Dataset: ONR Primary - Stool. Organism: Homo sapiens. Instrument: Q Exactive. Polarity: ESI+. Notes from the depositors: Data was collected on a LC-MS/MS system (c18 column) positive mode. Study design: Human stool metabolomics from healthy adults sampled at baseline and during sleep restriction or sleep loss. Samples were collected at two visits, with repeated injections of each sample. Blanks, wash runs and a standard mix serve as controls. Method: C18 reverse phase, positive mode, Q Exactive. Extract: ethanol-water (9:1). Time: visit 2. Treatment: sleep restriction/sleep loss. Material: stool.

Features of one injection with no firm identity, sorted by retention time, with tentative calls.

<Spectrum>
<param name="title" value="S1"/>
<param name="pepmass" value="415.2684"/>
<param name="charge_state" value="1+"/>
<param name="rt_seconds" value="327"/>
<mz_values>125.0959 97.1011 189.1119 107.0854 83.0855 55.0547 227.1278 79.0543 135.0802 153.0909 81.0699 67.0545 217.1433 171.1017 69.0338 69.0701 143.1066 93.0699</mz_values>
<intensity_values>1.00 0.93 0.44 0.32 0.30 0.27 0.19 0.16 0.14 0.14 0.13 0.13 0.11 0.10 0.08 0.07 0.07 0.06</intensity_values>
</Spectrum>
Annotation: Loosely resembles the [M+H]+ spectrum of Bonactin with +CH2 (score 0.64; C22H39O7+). Tentative formulas, best first: C22H39O7+, score 0.90. Top candidate: [M+H]+ of C22H38O7. Assuming C22H39O7+: peaks explained: 227.1278 C12H19O4+, 217.1433 C11H21O4+, 189.1119 C9H17O4+, 171.1017 C9H15O3+, 153.0909 C9H13O2+, 143.1066 C8H15O2+, 107.0854 C8H11+, 97.1011 C7H13+, 93.0699 C7H9+, 83.0855 C6H11+, 81.0699 C6H9+, 79.0543 C6H7+, 69.0701 C5H9+, 69.0338 C4H5O+, 67.0545 C5H7+, 55.0547 C4H7+.

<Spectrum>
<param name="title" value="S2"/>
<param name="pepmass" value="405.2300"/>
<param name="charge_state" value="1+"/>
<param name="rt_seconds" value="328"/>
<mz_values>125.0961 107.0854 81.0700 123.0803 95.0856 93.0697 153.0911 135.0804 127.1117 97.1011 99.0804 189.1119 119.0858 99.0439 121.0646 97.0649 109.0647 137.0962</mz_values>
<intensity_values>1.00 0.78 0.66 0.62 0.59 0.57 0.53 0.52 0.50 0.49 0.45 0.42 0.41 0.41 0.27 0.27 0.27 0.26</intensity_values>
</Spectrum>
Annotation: Tentative formulas, best first: C20H37O6S+, score 0.26. Fragments with one fitting formula: 153.0911 C9H13O2+, 137.0962 C9H13O+, 127.1117 C8H15O+, 121.0646 C8H9O+, 119.0858 C9H11+, 109.0647 C7H9O+, 107.0854 C8H11+, 99.0804 C6H11O+, 99.0439 C5H7O2+, 97.1011 C7H13+, 97.0649 C6H9O+, 95.0856 C7H11+, 93.0697 C7H9+, 81.0700 C6H9+.

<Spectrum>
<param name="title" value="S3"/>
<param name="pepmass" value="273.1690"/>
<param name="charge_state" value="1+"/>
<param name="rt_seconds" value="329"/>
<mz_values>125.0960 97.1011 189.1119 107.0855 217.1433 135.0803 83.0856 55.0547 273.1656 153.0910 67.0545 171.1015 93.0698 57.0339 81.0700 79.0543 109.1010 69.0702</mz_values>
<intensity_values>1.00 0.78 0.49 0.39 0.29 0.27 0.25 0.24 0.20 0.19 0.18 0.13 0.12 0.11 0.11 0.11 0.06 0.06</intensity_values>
<annotation>"" "C7H13+" "C9H17O4+ loss of C5H8O" "C8H11+" "C11H21O4+ loss of C3H4O" "" "C6H11+" "C4H7+" "" "C9H13O2+" "C5H7+" "C9H15O3+" "C7H9+" "C3H5O+" "C6H9+" "C6H7+" "C8H13+" "C5H9+"</annotation>
</Spectrum>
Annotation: Likely formula C14H24O5 ([M+H]+, ion C14H25O5+).

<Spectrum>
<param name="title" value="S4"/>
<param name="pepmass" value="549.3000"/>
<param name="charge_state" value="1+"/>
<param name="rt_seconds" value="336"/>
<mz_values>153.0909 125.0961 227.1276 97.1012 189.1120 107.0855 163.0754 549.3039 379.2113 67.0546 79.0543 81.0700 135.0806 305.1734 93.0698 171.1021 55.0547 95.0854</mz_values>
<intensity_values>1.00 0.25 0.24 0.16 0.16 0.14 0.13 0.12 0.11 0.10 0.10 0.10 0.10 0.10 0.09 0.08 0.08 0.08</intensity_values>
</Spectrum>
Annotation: Fragments with one fitting formula: 153.0909 C9H13O2+, 107.0855 C8H11+, 97.1012 C7H13+, 95.0854 C7H11+, 93.0698 C7H9+, 81.0700 C6H9+, 79.0543 C6H7+, 67.0546 C5H7+, 55.0547 C4H7+.

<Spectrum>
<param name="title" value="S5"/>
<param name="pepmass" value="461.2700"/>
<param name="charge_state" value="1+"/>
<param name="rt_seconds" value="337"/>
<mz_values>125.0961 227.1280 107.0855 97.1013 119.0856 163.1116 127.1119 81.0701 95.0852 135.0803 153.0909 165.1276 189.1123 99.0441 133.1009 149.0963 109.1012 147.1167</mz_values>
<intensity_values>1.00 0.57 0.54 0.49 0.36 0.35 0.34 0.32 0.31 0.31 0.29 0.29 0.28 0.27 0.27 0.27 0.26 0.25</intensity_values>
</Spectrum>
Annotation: Fragments with one fitting formula: 165.1276 C11H17O+, 163.1116 C11H15O+, 153.0909 C9H13O2+, 149.0963 C10H13O+, 147.1167 C11H15+, 127.1119 C8H15O+, 119.0856 C9H11+, 109.1012 C8H13+, 107.0855 C8H11+, 99.0441 C5H7O2+, 97.1013 C7H13+, 95.0852 C7H11+, 81.0701 C6H9+.

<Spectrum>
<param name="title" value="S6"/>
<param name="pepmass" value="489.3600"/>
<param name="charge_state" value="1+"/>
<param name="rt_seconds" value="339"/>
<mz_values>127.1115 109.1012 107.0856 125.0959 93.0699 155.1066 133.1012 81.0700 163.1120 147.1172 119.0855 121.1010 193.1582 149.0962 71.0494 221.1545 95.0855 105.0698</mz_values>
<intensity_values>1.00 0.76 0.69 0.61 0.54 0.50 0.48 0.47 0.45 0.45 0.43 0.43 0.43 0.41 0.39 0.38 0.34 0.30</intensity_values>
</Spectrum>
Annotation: Tentative formulas, best first: C27H53O5S+, score 0.57; C29H50N2O2P+, score 0.10. Top candidate: [M+H]+ of C27H52O5S. Assuming C27H53O5S+: fragment formulas: 193.1582 C13H21O+, 163.1120 C11H15O+, 155.1066 C9H15O2+, 149.0962 C10H13O+, 147.1172 C11H15+, 127.1115 C8H15O+, 119.0855 C9H11+, 109.1012 C8H13+, 107.0856 C8H11+, 105.0698 C8H9+, 95.0855 C7H11+, 93.0699 C7H9+, 81.0700 C6H9+, 71.0494 C4H7O+.

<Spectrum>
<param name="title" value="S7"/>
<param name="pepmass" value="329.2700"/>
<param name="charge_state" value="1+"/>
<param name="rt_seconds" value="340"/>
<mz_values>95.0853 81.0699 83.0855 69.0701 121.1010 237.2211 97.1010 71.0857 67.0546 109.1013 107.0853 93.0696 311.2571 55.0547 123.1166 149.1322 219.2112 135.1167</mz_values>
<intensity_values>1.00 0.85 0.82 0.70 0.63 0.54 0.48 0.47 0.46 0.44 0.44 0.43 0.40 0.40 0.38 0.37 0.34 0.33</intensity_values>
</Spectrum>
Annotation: Tentative formulas, best first: C20H33N4+, score 0.43. Fragments with one fitting formula: 123.1166 C9H15+, 109.1013 C8H13+, 107.0853 C8H11+, 97.1010 C7H13+, 95.0853 C7H11+, 93.0696 C7H9+, 83.0855 C6H11+, 81.0699 C6H9+, 71.0857 C5H11+, 69.0701 C5H9+, 67.0546 C5H7+, 55.0547 C4H7+.

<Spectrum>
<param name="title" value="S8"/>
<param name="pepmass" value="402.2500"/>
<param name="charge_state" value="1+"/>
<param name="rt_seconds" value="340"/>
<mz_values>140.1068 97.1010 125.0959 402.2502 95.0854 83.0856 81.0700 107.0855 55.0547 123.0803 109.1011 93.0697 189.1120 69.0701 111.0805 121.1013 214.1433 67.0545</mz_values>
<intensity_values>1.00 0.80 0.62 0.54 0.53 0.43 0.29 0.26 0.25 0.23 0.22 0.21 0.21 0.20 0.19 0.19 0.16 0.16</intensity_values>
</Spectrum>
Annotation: Fragments with one fitting formula: 140.1068 C8H14NO+, 111.0805 C7H11O+, 109.1011 C8H13+, 107.0855 C8H11+, 97.1010 C7H13+, 95.0854 C7H11+, 93.0697 C7H9+, 83.0856 C6H11+, 81.0700 C6H9+, 69.0701 C5H9+, 67.0545 C5H7+, 55.0547 C4H7+.

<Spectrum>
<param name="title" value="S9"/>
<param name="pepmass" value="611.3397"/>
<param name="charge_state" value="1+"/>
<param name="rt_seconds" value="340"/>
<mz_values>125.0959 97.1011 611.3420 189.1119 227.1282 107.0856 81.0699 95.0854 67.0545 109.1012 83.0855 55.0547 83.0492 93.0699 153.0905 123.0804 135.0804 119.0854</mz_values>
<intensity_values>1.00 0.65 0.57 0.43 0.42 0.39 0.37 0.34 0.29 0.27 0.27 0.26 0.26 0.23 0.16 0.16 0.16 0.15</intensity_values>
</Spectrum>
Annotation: Tentative formulas, best first: C32H51O11+, score 0.18. Fragments with one fitting formula: 119.0854 C9H11+, 109.1012 C8H13+, 107.0856 C8H11+, 97.1011 C7H13+, 95.0854 C7H11+, 93.0699 C7H9+, 83.0855 C6H11+, 83.0492 C5H7O+, 81.0699 C6H9+, 67.0545 C5H7+, 55.0547 C4H7+.

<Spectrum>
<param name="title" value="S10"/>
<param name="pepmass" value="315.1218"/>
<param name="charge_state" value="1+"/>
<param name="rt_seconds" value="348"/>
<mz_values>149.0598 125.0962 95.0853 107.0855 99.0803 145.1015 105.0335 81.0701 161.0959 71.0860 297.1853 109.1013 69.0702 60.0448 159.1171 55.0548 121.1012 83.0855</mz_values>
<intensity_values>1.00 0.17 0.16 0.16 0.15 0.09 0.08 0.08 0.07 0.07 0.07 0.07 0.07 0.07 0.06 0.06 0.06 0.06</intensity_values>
<annotation>"C9H9O2+" "" "C7H11+" "C8H11+" "C6H11O+" "C11H13+" "C7H5O+" "C6H9+" "C11H13O+" "C5H11+" "" "C8H13+" "C5H9+" "" "C12H15+" "C4H7+" "" "C6H11+"</annotation>
</Spectrum>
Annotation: Best ion formula, uncertain: C18H19O5+.
Chance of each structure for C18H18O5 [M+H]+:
- Diethylene glycol dibenzoate, O=C(OCCOCCOC(=O)c1ccccc1)c1ccccc1: 0.14
- none of these: 0.86

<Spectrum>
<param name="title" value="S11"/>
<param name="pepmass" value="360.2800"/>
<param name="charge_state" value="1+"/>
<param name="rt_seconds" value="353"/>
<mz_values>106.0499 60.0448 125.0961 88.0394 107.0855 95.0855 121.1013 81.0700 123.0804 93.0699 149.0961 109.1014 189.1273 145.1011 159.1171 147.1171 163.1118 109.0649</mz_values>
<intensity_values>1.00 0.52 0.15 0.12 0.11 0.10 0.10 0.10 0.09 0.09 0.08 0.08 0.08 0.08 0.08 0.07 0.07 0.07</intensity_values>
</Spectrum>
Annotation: Fragments with one fitting formula: 159.1171 C12H15+, 149.0961 C10H13O+, 147.1171 C11H15+, 145.1011 C11H13+, 109.1014 C8H13+, 109.0649 C7H9O+, 107.0855 C8H11+, 106.0499 C3H8NO3+, 95.0855 C7H11+, 93.0699 C7H9+, 88.0394 C3H6NO2+, 81.0700 C6H9+, 60.0448 C2H6NO+.

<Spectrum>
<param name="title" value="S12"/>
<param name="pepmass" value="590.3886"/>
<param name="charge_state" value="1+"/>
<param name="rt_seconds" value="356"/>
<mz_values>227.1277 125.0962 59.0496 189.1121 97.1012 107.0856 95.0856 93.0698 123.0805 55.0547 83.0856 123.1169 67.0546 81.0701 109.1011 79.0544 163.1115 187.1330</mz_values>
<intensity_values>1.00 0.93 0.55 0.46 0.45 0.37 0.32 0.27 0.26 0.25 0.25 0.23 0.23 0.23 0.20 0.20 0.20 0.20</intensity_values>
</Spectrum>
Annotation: Tentative formulas, best first: C30H56NO10+, score 0.74. Assuming C30H56NO10+: fragments: 227.1277 C12H19O4+, 189.1121 C9H17O4+, 187.1330 C10H19O3+, 163.1115 C11H15O+, 123.1169 C9H15+, 109.1011 C8H13+, 107.0856 C8H11+, 97.1012 C7H13+, 95.0856 C7H11+, 93.0698 C7H9+, 83.0856 C6H11+, 81.0701 C6H9+, 79.0544 C6H7+, 67.0546 C5H7+, 59.0496 C3H7O+, 55.0547 C4H7+.

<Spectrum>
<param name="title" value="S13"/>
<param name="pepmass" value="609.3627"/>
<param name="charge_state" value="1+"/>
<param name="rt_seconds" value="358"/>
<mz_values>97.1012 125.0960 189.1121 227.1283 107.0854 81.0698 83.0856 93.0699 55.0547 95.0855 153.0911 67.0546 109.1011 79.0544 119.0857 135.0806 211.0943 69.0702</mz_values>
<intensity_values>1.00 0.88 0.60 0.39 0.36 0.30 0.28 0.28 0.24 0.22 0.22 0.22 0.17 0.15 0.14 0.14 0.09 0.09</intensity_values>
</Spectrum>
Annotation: Tentative formulas, best first: C33H53O10+, score 0.85. Assuming C33H53O10+: main product ions: 227.1283 C12H19O4+, 189.1121 C9H17O4+, 153.0911 C9H13O2+, 119.0857 C9H11+, 109.1011 C8H13+, 107.0854 C8H11+, 97.1012 C7H13+, 95.0855 C7H11+, 93.0699 C7H9+, 83.0856 C6H11+, 81.0698 C6H9+, 79.0544 C6H7+, 69.0702 C5H9+, 67.0546 C5H7+, 55.0547 C4H7+.

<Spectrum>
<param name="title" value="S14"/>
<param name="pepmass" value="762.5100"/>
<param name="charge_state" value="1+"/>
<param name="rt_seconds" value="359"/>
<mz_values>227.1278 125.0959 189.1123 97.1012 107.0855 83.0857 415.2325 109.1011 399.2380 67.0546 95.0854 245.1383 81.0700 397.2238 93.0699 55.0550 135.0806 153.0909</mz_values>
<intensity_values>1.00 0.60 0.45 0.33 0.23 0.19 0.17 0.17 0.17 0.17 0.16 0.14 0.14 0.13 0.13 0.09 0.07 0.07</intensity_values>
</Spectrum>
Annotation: Fragments with one fitting formula: 153.0909 C9H13O2+, 109.1011 C8H13+, 107.0855 C8H11+, 97.1012 C7H13+, 95.0854 C7H11+, 93.0699 C7H9+, 83.0857 C6H11+, 81.0700 C6H9+, 67.0546 C5H7+.

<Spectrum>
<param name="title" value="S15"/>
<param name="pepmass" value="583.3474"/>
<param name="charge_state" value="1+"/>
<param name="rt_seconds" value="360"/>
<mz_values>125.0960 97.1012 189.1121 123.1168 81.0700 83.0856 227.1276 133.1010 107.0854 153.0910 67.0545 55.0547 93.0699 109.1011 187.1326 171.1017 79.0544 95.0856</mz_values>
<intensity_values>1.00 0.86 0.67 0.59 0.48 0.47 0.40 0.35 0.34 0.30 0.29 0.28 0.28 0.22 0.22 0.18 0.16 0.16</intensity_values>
<annotation>"" "C7H13+" "" "C9H15+" "C6H9+" "C6H11+" "" "" "C8H11+" "C9H13O2+" "C5H7+" "C4H7+" "C7H9+" "C8H13+" "" "" "C6H7+" "C7H11+"</annotation>
</Spectrum>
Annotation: Best ion formula, uncertain: C28H53N2NaO7P+. Another ion of the same compound would help confirm this.

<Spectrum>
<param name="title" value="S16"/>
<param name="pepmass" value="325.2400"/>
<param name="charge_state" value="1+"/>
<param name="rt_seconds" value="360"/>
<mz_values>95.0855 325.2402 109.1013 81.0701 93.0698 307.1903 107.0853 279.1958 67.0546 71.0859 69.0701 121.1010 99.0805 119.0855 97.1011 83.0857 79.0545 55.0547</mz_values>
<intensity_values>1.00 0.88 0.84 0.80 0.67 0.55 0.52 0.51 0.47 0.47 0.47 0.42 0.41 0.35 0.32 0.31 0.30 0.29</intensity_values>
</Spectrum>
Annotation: Fragments with one fitting formula: 119.0855 C9H11+, 109.1013 C8H13+, 107.0853 C8H11+, 99.0805 C6H11O+, 97.1011 C7H13+, 95.0855 C7H11+, 93.0698 C7H9+, 83.0857 C6H11+, 81.0701 C6H9+, 79.0545 C6H7+, 71.0859 C5H11+, 69.0701 C5H9+, 67.0546 C5H7+.

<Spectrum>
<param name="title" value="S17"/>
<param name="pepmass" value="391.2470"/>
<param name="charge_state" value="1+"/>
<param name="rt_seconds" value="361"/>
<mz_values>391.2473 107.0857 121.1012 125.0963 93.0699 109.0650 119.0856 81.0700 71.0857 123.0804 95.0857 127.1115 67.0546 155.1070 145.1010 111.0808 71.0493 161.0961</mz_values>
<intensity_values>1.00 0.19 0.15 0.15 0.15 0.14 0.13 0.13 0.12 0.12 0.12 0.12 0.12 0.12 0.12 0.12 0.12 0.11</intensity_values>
<annotation>"C23H35O5+ (precursor)" "C8H11+" "" "" "C7H9+" "C7H9O+" "C9H11+" "C6H9+" "C5H11+" "" "C7H11+" "C8H15O+" "C5H7+" "C9H15O2+" "C11H13+" "C7H11O+" "C4H7O+" "C11H13O+"</annotation>
</Spectrum>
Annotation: Best ion formula, uncertain: C23H35O5+.

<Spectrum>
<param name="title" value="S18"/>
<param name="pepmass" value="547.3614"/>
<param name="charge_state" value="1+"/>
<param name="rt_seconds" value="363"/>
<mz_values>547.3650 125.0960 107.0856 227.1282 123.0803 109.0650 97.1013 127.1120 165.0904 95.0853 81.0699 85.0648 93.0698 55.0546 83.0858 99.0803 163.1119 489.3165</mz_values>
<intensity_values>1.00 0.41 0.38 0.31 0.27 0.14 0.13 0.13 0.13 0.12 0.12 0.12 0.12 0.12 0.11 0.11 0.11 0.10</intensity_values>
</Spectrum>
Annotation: Tentative formulas, best first: C32H51O7+, score 0.70. Assuming C32H51O7+: fragment formulas: 227.1282 C12H19O4+, 165.0904 C10H13O2+, 163.1119 C11H15O+, 127.1120 C8H15O+, 109.0650 C7H9O+, 107.0856 C8H11+, 99.0803 C6H11O+, 97.1013 C7H13+, 95.0853 C7H11+, 93.0698 C7H9+, 85.0648 C5H9O+, 83.0858 C6H11+, 81.0699 C6H9+, 55.0546 C4H7+.

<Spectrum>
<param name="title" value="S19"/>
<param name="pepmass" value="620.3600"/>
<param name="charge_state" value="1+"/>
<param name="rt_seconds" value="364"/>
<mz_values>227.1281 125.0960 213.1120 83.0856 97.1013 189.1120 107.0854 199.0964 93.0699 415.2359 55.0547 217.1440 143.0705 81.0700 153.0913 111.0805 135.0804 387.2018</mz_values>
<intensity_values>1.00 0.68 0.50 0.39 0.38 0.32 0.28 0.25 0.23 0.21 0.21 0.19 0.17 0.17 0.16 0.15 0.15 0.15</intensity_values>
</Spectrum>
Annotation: Fragments with one fitting formula: 153.0913 C9H13O2+, 143.0705 C7H11O3+, 111.0805 C7H11O+, 107.0854 C8H11+, 97.1013 C7H13+, 93.0699 C7H9+, 83.0856 C6H11+, 81.0700 C6H9+.

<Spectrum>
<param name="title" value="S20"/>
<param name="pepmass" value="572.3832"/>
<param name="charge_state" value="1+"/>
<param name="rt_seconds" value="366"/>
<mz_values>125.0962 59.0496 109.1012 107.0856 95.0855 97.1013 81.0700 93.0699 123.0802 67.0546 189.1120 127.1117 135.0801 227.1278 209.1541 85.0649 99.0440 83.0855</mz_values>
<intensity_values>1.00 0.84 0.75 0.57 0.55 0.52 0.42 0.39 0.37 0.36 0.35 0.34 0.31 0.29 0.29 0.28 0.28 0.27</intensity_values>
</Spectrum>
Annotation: Tentative formulas, best first: C27H60NO7P2+, score 0.11. Fragments with one fitting formula: 127.1117 C8H15O+, 109.1012 C8H13+, 107.0856 C8H11+, 99.0440 C5H7O2+, 97.1013 C7H13+, 95.0855 C7H11+, 93.0699 C7H9+, 85.0649 C5H9O+, 83.0855 C6H11+, 81.0700 C6H9+, 67.0546 C5H7+, 59.0496 C3H7O+.

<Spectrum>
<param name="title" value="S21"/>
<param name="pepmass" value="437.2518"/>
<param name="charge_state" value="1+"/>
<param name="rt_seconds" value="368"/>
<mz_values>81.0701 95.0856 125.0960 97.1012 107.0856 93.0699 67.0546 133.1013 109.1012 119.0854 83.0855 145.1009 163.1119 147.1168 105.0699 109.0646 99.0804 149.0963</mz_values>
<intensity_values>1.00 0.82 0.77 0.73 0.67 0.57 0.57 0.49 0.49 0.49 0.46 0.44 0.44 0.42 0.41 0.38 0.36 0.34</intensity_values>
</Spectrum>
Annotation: Tentative formulas, best first: C24H37O7+, score 0.51. Top candidate: [M+H]+ of C24H36O7. Assuming C24H37O7+: fragment formulas: 163.1119 C11H15O+, 149.0963 C10H13O+, 147.1168 C11H15+, 145.1009 C11H13+, 119.0854 C9H11+, 109.1012 C8H13+, 109.0646 C7H9O+, 107.0856 C8H11+, 105.0699 C8H9+, 99.0804 C6H11O+, 97.1012 C7H13+, 95.0856 C7H11+, 93.0699 C7H9+, 83.0855 C6H11+, 81.0701 C6H9+, 67.0546 C5H7+.

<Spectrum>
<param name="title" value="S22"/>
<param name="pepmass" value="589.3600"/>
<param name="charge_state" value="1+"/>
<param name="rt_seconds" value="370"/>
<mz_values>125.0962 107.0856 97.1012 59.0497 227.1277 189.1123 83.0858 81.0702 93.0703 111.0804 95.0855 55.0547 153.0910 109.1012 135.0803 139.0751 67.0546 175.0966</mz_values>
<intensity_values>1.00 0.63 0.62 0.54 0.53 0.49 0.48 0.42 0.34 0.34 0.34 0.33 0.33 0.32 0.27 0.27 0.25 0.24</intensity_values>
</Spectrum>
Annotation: Fragments with one fitting formula: 153.0910 C9H13O2+, 111.0804 C7H11O+, 109.1012 C8H13+, 107.0856 C8H11+, 97.1012 C7H13+, 95.0855 C7H11+, 93.0703 C7H9+, 83.0858 C6H11+, 81.0702 C6H9+, 67.0546 C5H7+.

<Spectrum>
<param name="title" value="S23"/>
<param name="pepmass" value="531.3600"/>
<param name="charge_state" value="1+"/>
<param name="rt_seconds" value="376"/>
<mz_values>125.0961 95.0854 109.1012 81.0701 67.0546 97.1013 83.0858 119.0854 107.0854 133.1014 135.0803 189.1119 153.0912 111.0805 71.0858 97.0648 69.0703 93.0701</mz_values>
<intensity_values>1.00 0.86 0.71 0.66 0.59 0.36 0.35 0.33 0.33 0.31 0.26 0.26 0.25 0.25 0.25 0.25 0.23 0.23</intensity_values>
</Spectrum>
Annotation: Fragments with one fitting formula: 153.0912 C9H13O2+, 119.0854 C9H11+, 111.0805 C7H11O+, 109.1012 C8H13+, 107.0854 C8H11+, 97.1013 C7H13+, 97.0648 C6H9O+, 95.0854 C7H11+, 93.0701 C7H9+, 83.0858 C6H11+, 81.0701 C6H9+, 71.0858 C5H11+, 69.0703 C5H9+, 67.0546 C5H7+.

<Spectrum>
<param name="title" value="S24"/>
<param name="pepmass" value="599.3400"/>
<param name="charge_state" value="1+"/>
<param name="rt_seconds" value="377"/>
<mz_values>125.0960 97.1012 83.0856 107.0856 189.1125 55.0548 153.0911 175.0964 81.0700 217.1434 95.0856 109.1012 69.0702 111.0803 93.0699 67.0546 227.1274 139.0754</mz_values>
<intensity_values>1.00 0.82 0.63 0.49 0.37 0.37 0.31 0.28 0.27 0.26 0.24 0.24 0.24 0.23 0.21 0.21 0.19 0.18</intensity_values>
<annotation>"" "C7H13+" "C6H11+" "C8H11+" "C9H17O4+" "C4H7+" "C9H13O2+" "C8H15O4+" "C6H9+" "C11H21O4+" "C7H11+" "C8H13+" "C5H9+" "C7H11O+" "C7H9+" "C5H7+" "C12H19O4+" "C8H11O2+"</annotation>
</Spectrum>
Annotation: Best ion formula, uncertain: C31H51O11+.

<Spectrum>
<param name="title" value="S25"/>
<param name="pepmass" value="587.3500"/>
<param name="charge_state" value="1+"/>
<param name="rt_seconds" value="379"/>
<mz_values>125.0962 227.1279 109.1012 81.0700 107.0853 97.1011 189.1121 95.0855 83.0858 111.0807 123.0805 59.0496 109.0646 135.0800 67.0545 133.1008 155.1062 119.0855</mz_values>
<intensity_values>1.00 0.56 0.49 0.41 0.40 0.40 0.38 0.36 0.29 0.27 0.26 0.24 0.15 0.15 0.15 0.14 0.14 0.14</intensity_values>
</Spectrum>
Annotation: Tentative formulas, best first: C33H51N2O5S+, score 0.22. Fragments with one fitting formula: 155.1062 C9H15O2+, 119.0855 C9H11+, 111.0807 C7H11O+, 109.1012 C8H13+, 109.0646 C7H9O+, 107.0853 C8H11+, 97.1011 C7H13+, 95.0855 C7H11+, 83.0858 C6H11+, 81.0700 C6H9+, 67.0545 C5H7+, 59.0496 C3H7O+.
